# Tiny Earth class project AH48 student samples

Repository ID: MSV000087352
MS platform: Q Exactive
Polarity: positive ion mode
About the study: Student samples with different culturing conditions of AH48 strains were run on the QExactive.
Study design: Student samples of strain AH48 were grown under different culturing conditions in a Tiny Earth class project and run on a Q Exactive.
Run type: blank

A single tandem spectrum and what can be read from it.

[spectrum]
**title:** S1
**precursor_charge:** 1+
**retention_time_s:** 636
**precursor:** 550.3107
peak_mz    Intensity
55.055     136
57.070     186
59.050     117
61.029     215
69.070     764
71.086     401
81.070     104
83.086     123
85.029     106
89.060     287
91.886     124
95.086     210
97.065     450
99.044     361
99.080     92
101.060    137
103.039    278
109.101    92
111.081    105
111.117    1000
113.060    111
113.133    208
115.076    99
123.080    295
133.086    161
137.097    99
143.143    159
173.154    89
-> Small ions: 113.133 C8H17+, 111.117 C8H15+, 109.101 C8H13+, 103.039 C4H7O3+, 95.086 C7H11+, 89.060 C4H9O2+, 85.029 C4H5O2+, 83.086 C6H11+, 81.070 C6H9+, 71.086 C5H11+, 69.070 C5H9+, 61.029 C2H5O2+, 59.050 C3H7O+, 57.070 C4H9+, 55.055 C4H7+. Often a marker: 89.060 (polyethylene glycol unit); isomers are possible.
